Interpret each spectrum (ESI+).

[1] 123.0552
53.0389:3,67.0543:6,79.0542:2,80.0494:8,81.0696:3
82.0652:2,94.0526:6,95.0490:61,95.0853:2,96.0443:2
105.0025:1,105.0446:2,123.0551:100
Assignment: Composition C6H7N2O+; not identified further. Retention time: 227 s.

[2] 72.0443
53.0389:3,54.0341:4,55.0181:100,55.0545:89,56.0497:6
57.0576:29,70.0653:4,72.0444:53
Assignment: Composition C3H6NO+; not identified further. Retention time: 216 s.

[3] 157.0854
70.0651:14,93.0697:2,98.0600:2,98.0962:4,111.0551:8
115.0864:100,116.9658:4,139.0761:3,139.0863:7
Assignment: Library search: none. No formula scored well. Low-mass fragments fit 115.0864 C5H11N2O+, 111.0551 C5H7N2O+. Retention time: 229 s.

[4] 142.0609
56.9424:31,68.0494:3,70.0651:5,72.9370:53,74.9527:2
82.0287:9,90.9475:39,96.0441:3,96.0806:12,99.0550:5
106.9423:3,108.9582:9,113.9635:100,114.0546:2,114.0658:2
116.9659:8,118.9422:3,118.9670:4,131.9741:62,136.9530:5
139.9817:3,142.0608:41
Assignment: Likely inorganic or metal-containing ion. Retention time: 224 s.

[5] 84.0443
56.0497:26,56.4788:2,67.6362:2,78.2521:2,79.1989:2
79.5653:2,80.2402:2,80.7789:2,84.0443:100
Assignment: Likely formula C4H5NO ([M+H]+, ion C4H6NO+). A better scan would help confirm this. Retention time: 220 s.
Peaks: 56.0497 = C3H6N+ loss of CO; 84.0443 = precursor

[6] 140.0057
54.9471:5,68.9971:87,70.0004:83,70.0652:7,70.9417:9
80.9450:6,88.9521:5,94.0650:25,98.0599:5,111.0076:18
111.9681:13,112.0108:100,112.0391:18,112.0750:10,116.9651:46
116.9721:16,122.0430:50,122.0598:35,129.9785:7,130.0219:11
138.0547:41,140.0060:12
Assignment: Composition C6H3O4+; not identified further. The selected precursor is its M+1 isotope peak. Retention time: 218 s.

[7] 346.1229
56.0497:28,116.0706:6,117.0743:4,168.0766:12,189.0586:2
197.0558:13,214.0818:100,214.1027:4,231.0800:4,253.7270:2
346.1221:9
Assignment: [M+H]+ of C13H19N3O8; best candidate, uncertain: 3-(3-amino-3-carboxypropyl)uridine, NC(CCn1c(=O)ccn(C2OC(CO)C(O)C2O)c1=O)C(=O)O. Retention time: 225 s.
Peaks: 56.0497 = C3H6N+; 116.0706 = C5H10NO2+; 168.0766 = C7H10N3O2+; 197.0558 = C8H9N2O4+; 214.0818 = C8H12N3O4+; 346.1221 = precursor
Chance of each structure for C13H19N3O8 [M+H]+: 3-(3-amino-3-carboxypropyl)uridine, NC(CCn1c(=O)ccn(C2OC(CO)C(O)C2O)c1=O)C(=O)O, p=0.66; something else, p=0.34

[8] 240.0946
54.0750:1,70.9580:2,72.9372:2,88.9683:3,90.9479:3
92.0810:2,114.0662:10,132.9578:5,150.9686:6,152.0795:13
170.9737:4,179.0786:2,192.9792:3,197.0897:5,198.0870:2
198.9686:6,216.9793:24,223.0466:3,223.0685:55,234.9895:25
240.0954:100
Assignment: [M+Na]+ of C8H15N3O4, probably Acetylcitrulline, CC(=O)NC(CCCNC(N)=O)C(=O)O. Class: Carboxylic acids and derivatives. Another ion of the same compound would help confirm this. Retention time: 226 s.
Peaks: 114.0662 = C4H8N3O+; 152.0795 = C5H11N3NaO+ loss of C3H4O3; 179.0786 = C7H12N2NaO2+ loss of CH3NO2; 197.0897 = C7H14N2NaO3+ loss of HNCO; 223.0685 = C8H12N2NaO4+ loss of NH3; 240.0954 = precursor

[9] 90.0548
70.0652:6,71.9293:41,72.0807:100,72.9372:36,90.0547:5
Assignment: Ion formula probably C3H8NO2+. Some main peaks are unassigned, so the spectrum may be mixed. Retention time: 227 s.

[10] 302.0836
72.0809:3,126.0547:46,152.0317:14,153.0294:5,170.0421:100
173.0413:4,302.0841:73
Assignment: Likely formula C10H17NO8 ([M+Na]+, ion C10H17NNaO8+). Retention time: 226 s.
Peaks: 126.0547 = C6H8NO2+; 152.0317 = C5H7NNaO3+; 170.0421 = C5H9NNaO4+; 302.0841 = precursor
Chance of each structure for C10H17NO8 [M+Na]+: CC(=O)NC(COC1OCC(O)C(O)C1O)C(=O)O (in silico), p=0.14; something else, p=0.86

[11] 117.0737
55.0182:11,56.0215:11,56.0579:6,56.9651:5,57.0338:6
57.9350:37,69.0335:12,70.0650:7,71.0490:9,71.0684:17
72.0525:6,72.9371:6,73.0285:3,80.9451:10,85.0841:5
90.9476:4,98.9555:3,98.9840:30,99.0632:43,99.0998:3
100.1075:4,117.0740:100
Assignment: Composition C5H10NO2+; not identified further. The selected precursor is its M+1 isotope peak. Retention time: 221 s.

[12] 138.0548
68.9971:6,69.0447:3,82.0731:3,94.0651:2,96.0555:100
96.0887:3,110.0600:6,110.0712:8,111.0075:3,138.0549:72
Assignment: Ion formula probably C7H8NO2+. Retention time: 215 s.

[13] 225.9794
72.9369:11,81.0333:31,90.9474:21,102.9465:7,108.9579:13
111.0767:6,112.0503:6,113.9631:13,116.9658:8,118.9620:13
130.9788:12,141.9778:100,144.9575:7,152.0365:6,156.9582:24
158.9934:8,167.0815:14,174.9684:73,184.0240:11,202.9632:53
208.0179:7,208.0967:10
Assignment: Likely inorganic or metal-containing ion. Retention time: 217 s.

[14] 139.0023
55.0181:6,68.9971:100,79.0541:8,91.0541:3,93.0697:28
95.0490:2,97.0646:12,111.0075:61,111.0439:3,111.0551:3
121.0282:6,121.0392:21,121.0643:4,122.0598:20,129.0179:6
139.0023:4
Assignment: Composition C6H3O4+; not identified further. A better scan would help confirm this. Retention time: 229 s.
Peaks: 55.0181 = C3H3O+ loss of C3O3; 68.9971 = C3HO2+ loss of C3H2O2; 111.0075 = C5H3O3+ loss of CO; 139.0023 = precursor
Chance of each structure for C6H4O5 [M+H-H2O]+: 2-hydroxy-6-oxopyran-4-carboxylic acid, O=C(O)c1cc(O)oc(=O)c1, p=0.05; 4-hydroxy-6-oxopyran-3-carboxylic acid, O=C(O)c1coc(=O)cc1O, p=0.05; 4-hydroxy-6-oxopyran-2-carboxylic acid, O=C(O)c1cc(O)cc(=O)o1, p=0.04; something else, p=0.86

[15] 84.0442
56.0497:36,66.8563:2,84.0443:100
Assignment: Likely formula C4H5NO ([M+H]+, ion C4H6NO+). A better scan would help confirm this. Retention time: 227 s.
Peaks: 56.0497 = C3H6N+ loss of CO; 84.0443 = precursor

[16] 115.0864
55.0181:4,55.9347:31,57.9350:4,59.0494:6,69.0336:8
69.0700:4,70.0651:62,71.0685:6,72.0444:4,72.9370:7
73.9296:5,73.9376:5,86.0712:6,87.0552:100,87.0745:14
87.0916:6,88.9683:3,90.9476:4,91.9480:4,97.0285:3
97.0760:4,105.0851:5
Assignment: Ion formula probably C5H11N2O+. Possibly formed in the source. Retention time: 226 s.
Peaks: 55.0181 = C3H3O+ loss of C2H8N2; 59.0494 = C3H7O+ loss of C2H4N2; 69.0336 = C4H5O+ loss of CH6N2; 70.0651 = C4H8N+ loss of CH3NO; 72.0444 = C3H6NO+ loss of C2H5N; 87.0552 = C3H7N2O+ loss of C2H4; 87.0916 = C4H11N2+ loss of CO

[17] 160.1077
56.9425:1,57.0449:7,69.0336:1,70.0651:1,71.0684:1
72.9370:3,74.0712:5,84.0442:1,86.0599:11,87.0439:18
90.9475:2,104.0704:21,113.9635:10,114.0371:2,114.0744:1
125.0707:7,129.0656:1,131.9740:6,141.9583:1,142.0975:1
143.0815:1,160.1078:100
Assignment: [M+H]+ of C6H13N3O2; best candidate, uncertain: 4-[(N'-methylcarbamimidoyl)amino]butanoic acid, CN=C(N)NCCCC(=O)O. Retention time: 223 s.
Peaks: 57.0449 = C2H5N2+; 70.0651 = C4H8N+ loss of C2H6N2O2; 86.0599 = C4H8NO+ loss of C2H6N2O; 87.0439 = C4H7O2+ loss of C2H7N3; 104.0704 = C4H10NO2+ loss of C2H4N2; 125.0707 = C6H9N2O+ loss of H2O + NH3; 142.0975 = C6H12N3O+ loss of H2O; 143.0815 = C6H11N2O2+ loss of NH3; 160.1078 = precursor
Chance of each structure for C6H13N3O2 [M+H]+: 4-[(N'-methylcarbamimidoyl)amino]butanoic acid, CN=C(N)NCCCC(=O)O, p=0.51; something else, p=0.49

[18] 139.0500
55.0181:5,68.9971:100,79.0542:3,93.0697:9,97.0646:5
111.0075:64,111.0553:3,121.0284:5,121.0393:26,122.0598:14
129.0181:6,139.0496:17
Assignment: Likely formula C6H6N2O2 ([M+H]+, ion C6H7N2O2+). A better scan would help confirm this. Retention time: 227 s.
Peaks: 55.0181 = C3H3O+ loss of C3H4N2O; 68.9971 = C3HO2+ loss of C3H6N2; 121.0393 = C6H5N2O+ loss of H2O; 139.0496 = precursor
Chance of each structure for C6H6N2O2 [M+H]+: 2-aminonicotinic acid, Nc1ncccc1C(=O)O, p=0.31; Urocanic acid, O=C(O)C=Cc1cnc[nH]1, p=0.10; 2-methanimidoyl-1H-pyrrole-3-carboxylic acid, N=Cc1[nH]ccc1C(=O)O, p=0.04; 1H-diazepine-5-carboxylic acid, O=C(O)C1=CC=NNC=C1, p=0.03; something else, p=0.52

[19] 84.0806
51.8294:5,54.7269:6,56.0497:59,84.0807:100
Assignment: Likely formula C5H9N ([M+H]+, ion C5H10N+). A better scan would help confirm this. Retention time: 217 s.
Peaks: 56.0497 = C3H6N+ loss of C2H4; 84.0807 = precursor
Chance of each structure for C5H9N [M+H]+: Pentanenitrile, CCCCC#N, p=0.31; 2-Methylbutyronitrile, CCC(C)C#N, p=0.06; something else, p=0.63

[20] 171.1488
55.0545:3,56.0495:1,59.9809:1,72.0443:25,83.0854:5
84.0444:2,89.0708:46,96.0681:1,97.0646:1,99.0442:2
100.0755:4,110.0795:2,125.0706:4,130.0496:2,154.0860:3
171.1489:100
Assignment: Likely formula C9H18N2O ([M+H]+, ion C9H19N2O+). Retention time: 216 s.
Peaks: 55.0545 = C4H7+; 72.0443 = C3H6NO+ loss of C6H13N; 83.0854 = C6H11+ loss of C3H8N2O; 89.0708 = C3H9N2O+ loss of C6H10; 100.0755 = C5H10NO+ loss of C4H9N; 171.1489 = precursor
Chance of each structure for C9H18N2O [M+H]+: 3-Cyclohexyl-1,1-dimethylurea, CN(C)C(=O)NC1CCCCC1, p=0.27; something else, p=0.73

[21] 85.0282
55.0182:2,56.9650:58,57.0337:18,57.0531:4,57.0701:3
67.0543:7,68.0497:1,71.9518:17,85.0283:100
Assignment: Likely formula C4H4O2 ([M+H]+, ion C4H5O2+). Retention time: 228 s.

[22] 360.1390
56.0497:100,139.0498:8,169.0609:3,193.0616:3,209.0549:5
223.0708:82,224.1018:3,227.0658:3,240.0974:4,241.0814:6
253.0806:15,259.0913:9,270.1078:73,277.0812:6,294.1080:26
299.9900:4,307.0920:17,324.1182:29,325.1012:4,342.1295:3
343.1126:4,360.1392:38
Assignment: [M+H]+ of C14H21N3O8; a weak lead is Cn1cc(C2OC(CO)C(O)C2O)c(=O)n(CCC(N)C(=O)O)c1=O or something close to it. Retention time: 225 s.
Peaks: 56.0497 = C3H6N+; 139.0498 = C6H7N2O2+; 209.0549 = C9H9N2O4+; 223.0708 = C10H11N2O4+; 241.0814 = C10H13N2O5+; 253.0806 = C11H13N2O5+; 259.0913 = C10H15N2O6+; 270.1078 = C11H16N3O5+ loss of C3H6O3; 277.0812 = C13H13N2O5+ loss of CH9NO3; 294.1080 = C13H16N3O5+ loss of CH6O3; 307.0920 = C14H15N2O6+ loss of 2 H2O + NH3; 324.1182 = C14H18N3O6+ loss of 2 H2O; 360.1392 = precursor
Chance of each structure for C14H21N3O8 [M+H]+: Cn1cc(C2OC(CO)C(O)C2O)c(=O)n(CCC(N)C(=O)O)c1=O, p=0.32; CC1(c2c[nH]c(=O)n(CCC(N)C(=O)O)c2=O)OC(CO)C(O)C1O, p=0.08; CC1(C2OC(CO)C(O)C2O)C=NC(=O)N(CCC(N)C(=O)O)C1=O, p=0.07; something else, p=0.53

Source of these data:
Organism or sample type: Homo sapiens
Material: urine
Treatment: smokers
Method: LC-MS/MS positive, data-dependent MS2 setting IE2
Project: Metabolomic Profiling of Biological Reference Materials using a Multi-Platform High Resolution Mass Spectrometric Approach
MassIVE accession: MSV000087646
